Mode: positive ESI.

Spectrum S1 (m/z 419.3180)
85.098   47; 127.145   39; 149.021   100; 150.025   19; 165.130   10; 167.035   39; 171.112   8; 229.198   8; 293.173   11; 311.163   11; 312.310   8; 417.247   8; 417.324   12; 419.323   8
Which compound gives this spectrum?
Composition C26H43O4+; not identified further. This scan alone may not settle the call. Eluted at 6.2 min.

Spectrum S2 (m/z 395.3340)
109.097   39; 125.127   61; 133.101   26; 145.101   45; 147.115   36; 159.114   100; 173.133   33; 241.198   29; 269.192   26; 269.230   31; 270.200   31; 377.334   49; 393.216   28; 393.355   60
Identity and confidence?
No confident formula. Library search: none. Eluted at 5.7 min.

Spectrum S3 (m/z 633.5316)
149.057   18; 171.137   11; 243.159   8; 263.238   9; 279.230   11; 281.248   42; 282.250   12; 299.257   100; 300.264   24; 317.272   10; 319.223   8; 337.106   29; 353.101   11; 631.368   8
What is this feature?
Composition C36H73O8+; not identified further. This scan alone may not settle the call. Eluted at 4.3 min.
Peak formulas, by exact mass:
- 171.137 = C10H19O2+
- 243.159 = C13H23O4+
- 263.238 = C18H31O+
- 279.230 = C18H31O2+
- 281.248 = C18H33O2+
- 299.257 = C18H35O3+
- 319.223 = C20H31O3+

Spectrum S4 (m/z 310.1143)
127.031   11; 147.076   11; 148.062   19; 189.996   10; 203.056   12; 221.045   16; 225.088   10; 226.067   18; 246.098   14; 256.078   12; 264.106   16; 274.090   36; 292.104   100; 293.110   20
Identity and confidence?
Precursor loses H2O to 292.104, 2 H2O to 274.090, CH2O2 to 264.106, C6H10O5 to 148.062. No confident formula. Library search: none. Eluted at 0.3 min.

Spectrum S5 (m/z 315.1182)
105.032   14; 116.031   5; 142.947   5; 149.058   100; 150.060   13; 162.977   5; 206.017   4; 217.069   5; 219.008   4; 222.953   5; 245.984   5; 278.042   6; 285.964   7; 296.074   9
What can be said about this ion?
Best ion formula, uncertain: C13H19N2O7+. Another ion of the same compound would help confirm this. Eluted at 0.3 min.
Peak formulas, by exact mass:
- 105.032 = C7H5O+
- 149.058 = C9H9O2+
- 217.069 = C9H13O6+

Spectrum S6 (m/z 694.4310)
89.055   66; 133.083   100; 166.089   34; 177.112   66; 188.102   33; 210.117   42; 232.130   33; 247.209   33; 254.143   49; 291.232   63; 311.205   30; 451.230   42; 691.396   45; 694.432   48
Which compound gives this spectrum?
No confident formula. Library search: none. Eluted at 4.6 min.

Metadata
Source: Homo sapiens
Acquired on: maXis
Study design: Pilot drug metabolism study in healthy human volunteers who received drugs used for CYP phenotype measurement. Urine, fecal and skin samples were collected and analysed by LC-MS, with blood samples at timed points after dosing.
Sample metadata: clinical group: healthy; material: skin
Data set: DrugMetabolism
Tags: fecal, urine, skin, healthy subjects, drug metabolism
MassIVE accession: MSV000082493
